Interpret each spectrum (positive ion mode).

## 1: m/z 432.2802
strong (>30%): 89.0597 [C4H9O2+ from *CCOCCO] 133.0858 [C6H13O3+ from *CCOCCOCCO]
medium (5-30%): 177.1121 [C8H17O4+ from *CCOCCOCCOCCO] 415.2534 [C18H39O10+ (NH3 lost)]
weak (<5%): 87.0441 [C4H7O2+] 130.0862 131.0702 221.1378
Interpretation: [M+NH4]+ of C18H38O10, probably Nonaethylene glycol, OCCOCCOCCOCCOCCOCCOCCOCCOCCO. Eluted at 158 s.
Chance of each structure for C18H38O10 [M+NH4]+: Nonaethylene glycol, OCCOCCOCCOCCOCCOCCOCCOCCOCCO: 88%; not listed: 12%

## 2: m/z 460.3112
strong (>30%): 89.0597 [C4H9O2+] 133.0857 [C6H13O3+] 415.2547 [C18H39O10+ (C2H7N lost)]
medium (5-30%): 86.0962 87.0442 [C4H7O2+] 131.0193 177.1120 [C8H17O4+] 232.1980 280.0631 336.4068 457.7108
Interpretation: Tentatively PEG-10EO, CCOCCOCCOCCOCCOCCOCCOCCOCCOCCO (C20H42O10, [M+NH4]+). Class: Organooxygen compounds. Eluted at 159 s.
Chance of each structure for C20H42O10 [M+NH4]+: PEG-10EO, CCOCCOCCOCCOCCOCCOCCOCCOCCOCCO: 52%; not listed: 48%

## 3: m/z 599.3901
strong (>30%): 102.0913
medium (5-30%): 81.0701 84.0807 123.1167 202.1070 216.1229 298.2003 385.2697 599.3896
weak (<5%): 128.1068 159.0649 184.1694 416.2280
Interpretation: Candidate ion formulas, none certain: C31H55N2O9+, score 0.74. Under C31H55N2O9+: peaks explained: 385.2697 C20H37N2O5+, 298.2003 C16H28NO4+, 216.1229 C10H18NO4+, 202.1070 C9H16NO4+, 159.0649 C7H11O4+, 128.1068 C7H14NO+, 123.1167 C9H15+, 102.0913 C5H12NO+, 84.0807 C5H10N+, 81.0701 C6H9+. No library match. Eluted at 159 s.

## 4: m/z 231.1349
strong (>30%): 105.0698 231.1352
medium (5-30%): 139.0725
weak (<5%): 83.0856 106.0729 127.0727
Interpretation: Tentatively 2-N-[(2-methylphenyl)methyl]-1,3,5-triazine-2,4,6-triamine, Cc1ccccc1CNc1nc(N)nc(N)n1 (C11H14N6, [M+H]+). Class: Benzene and substituted derivatives. Eluted at 161 s.
Chance of each structure for C11H14N6 [M+H]+: 2-N-[(2-methylphenyl)methyl]-1,3,5-triazine-2,4,6-triamine, Cc1ccccc1CNc1nc(N)nc(N)n1: 51%; 2-N-[(4-methylphenyl)methyl]-1,3,5-triazine-2,4,6-triamine, Cc1ccc(CNc2nc(N)nc(N)n2)cc1: 4%; not listed: 45%

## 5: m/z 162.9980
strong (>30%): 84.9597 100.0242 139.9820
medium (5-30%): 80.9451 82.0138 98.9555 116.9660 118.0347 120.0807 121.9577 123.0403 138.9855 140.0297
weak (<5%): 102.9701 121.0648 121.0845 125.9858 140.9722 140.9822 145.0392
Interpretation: Likely inorganic or metal-containing ion. Eluted at 161 s.

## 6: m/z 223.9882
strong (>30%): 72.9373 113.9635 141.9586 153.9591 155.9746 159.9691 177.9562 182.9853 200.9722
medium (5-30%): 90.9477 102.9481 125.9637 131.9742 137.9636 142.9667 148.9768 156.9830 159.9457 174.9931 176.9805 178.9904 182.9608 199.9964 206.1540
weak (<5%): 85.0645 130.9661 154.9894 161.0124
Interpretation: Likely inorganic or metal-containing ion. Eluted at 162 s.

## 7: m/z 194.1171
strong (>30%): 135.0439 [C8H7O2+ (C3H9N lost)] 194.1173 [C11H16NO2+ (precursor)]
medium (5-30%): 58.0655 [C3H8N+ (C8H8O2 lost)] 71.9521 109.9587 111.9683 129.9789
weak (<5%): 70.9420 107.0490 [C7H7O+ (C4H9NO lost)] 108.9610 112.9664 112.9783 130.9889 136.0474 138.0660 141.9700 152.9948 170.9731 176.0702 176.1068
Interpretation: C11H16NO2+; most likely C11H16NO2 as [M]+. No structure assigned. Eluted at 162 s.
Chance of each structure for C11H16NO2 [M]+: (4-carboxyphenyl)methyl-trimethylazanium, C[N+](C)(C)Cc1ccc(C(=O)O)cc1: 48%; (3-carboxyphenyl)methyl-trimethylazanium, C[N+](C)(C)Cc1cccc(C(=O)O)c1: 3%; not listed: 49%

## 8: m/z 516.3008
strong (>30%): 87.0441 [C4H7O2+] 89.0597 [C4H9O2+] 99.0439 [C5H7O2+] 133.0857 [C6H13O3+]
medium (5-30%): 69.0338 [C4H5O+] 73.0286 [C3H5O2+] 83.0492 [C5H7O+] 111.0440 [C6H7O2+] 125.0597 [C7H9O2+] 131.0706 [C6H11O3+] 155.0701 [C8H11O3+] 177.1122 [C8H17O4+] 261.1324 [C12H21O6+] 305.1580 499.2748 [C22H43O12+ (NH3 lost)]
weak (<5%): 81.0338 95.0491 [C6H7O+] 107.0702 113.0594 129.0543 137.0594 151.0966 173.0807 [C8H13O4+] 199.0962 239.1486 243.1221 331.1776 411.2212
Interpretation: Best ion formula, uncertain: C22H46NO12+. Eluted at 162 s.
Chance of each structure for C22H42O12 [M+NH4]+: OCCOCCOCCOCCOC1COC2C(OCCOCCOCCOCCO)COC12: 28%; O=C(CCCCC(=O)OCCOCCOCCOCCO)OCCOCCOCCOCCO: 6%; OCCOCCOCCOCCOCCOC1COC2C(OCCOCCOCCO)COC12 (in silico): 3%; not listed: 63%

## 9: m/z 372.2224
strong (>30%): 89.0597 [C4H9O2+ from *CCOCCO] 117.0545 [C5H9O3+]
medium (5-30%): 59.0495 [C3H7O+] 103.0388 [C4H7O3+] 133.0858 [C6H13O3+ from *CCOCCOCCO] 161.0806 [C7H13O4+] 177.1124 [C8H17O4+ from *CCOCCOCCOCCO] 355.1953 [C15H31O9+ (NH3 lost)]
weak (<5%): 87.0439 103.0752
Interpretation: [M+NH4]+ of C15H30O9, probably COC(=O)COCCOCCOCCOCCOCCOCCO. Class: Carboxylic acids and derivatives. Eluted at 163 s.
Chance of each structure for C15H30O9 [M+NH4]+: COC(=O)COCCOCCOCCOCCOCCOCCO: 73%; O=C(O)CCOCCOCCOCCOCCOCCOCCO: 5%; not listed: 22%

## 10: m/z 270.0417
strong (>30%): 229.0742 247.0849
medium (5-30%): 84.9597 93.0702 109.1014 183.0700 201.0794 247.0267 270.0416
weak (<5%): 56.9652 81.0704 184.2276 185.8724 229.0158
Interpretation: Small ions: 93.0702 C7H9+. No confident formula. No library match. Eluted at 165 s.

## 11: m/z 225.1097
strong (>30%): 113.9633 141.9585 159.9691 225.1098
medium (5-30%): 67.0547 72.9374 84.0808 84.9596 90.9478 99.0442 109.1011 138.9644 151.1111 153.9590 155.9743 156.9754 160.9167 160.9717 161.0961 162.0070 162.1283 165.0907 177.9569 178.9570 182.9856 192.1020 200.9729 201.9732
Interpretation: Small ions: 109.1011 C8H13+, 99.0442 C5H7O2+, 84.0808 C5H10N+, 67.0547 C5H7+. Commonly read as 84.0808 (lysine or pipecolate immonium), though other structures fit. No confident formula. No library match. Eluted at 165 s.

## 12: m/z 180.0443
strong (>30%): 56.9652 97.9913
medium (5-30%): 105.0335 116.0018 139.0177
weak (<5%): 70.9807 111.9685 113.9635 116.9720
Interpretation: Reads as calcium adduct ion (CaC6H10N3O+). Eluted at 165 s.

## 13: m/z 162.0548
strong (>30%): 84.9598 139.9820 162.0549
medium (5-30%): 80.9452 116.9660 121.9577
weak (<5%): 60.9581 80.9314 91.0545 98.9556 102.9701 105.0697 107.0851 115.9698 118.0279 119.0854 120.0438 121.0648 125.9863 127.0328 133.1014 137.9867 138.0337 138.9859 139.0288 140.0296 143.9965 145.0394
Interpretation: Reads as magnesium adduct ion (MgC3H12N3OS+). Eluted at 167 s.

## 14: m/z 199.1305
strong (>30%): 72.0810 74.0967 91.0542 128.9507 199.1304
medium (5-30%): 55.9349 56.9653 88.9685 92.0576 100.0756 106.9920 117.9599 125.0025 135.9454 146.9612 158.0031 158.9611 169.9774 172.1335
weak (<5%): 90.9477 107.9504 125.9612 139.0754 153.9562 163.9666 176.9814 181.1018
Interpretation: Tentatively Dibenzylamine, c1ccc(CNCc2ccccc2)cc1 (C14H15N, [M+H]+). What was isolated is the M+1 isotope of that ion. Eluted at 167 s.

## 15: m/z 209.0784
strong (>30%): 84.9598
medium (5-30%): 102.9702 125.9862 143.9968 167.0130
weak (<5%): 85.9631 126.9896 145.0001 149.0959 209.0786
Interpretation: The ion is C9H14NaO4+. This ion alone may not settle the call. Much of the strong signal is not assigned to this ion. Eluted at 168 s.

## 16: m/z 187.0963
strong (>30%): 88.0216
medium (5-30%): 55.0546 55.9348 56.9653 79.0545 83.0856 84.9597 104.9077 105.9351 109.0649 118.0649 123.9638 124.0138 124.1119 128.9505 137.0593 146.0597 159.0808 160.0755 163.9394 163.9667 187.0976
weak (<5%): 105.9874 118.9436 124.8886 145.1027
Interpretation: The ion is C9H15O4+. This scan alone may not settle the call. Much of the strong signal is not assigned to this ion. Eluted at 168 s.

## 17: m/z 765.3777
strong (>30%): 86.0965 [C5H12N+] 120.0808 [C8H10N+] 233.1649 [C14H21N2O+]
medium (5-30%): 60.0449 [C2H6NO+] 72.0811 [C4H10N+] 102.0549 [C4H8NO2+] 115.0501 [C4H7N2O2+] 118.0862 [C5H12NO2+] 129.1022 [C6H13N2O+] 169.0601 [C7H9N2O3+] 172.0718 [C6H10N3O3+] 175.1078 [C7H15N2O3+] 189.0869 [C7H13N2O4+] 199.0711 [C8H11N2O4+] 217.0820 [C8H13N2O5+] 232.1296 256.0921 [C10H14N3O5+] 261.1596 [C15H21N2O2+] 271.1402 [C11H19N4O4+] 274.1031 [C10H16N3O6+] 289.1504 [C11H21N4O5+] 330.1810 [C18H24N3O3+] 348.1930 [C19H22N7+] 505.2238 [C19H33N6O10+]
weak (<5%): 198.0879 [C8H12N3O3+] 238.0821 [C10H12N3O4+] 243.1446 [C10H19N4O3+] 283.1043
Interpretation: C34H53N8O12+; most likely C34H52N8O12 as [M+H]+. No structure assigned. Eluted at 169 s.

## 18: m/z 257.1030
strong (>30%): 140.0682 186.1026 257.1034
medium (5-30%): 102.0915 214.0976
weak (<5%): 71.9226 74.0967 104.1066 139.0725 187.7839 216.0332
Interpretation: The ion is C13H13N4O2+. Eluted at 171 s.

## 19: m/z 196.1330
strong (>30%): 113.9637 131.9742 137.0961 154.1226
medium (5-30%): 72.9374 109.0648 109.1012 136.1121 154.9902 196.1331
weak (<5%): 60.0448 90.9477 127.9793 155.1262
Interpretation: Best ion formula, uncertain: C11H18NO2+. Eluted at 172 s.

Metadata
Organism: Mus musculus
Instrument: Q Exactive
Run details: treatment: control (no sleep deprivation); method: C18 reverse phase, positive mode, Q Exactive; extract: methanol-water (4:1); health: healthy; material: serum; strain: C57BL/6N
Title: ONR Primary - plasma
Accession: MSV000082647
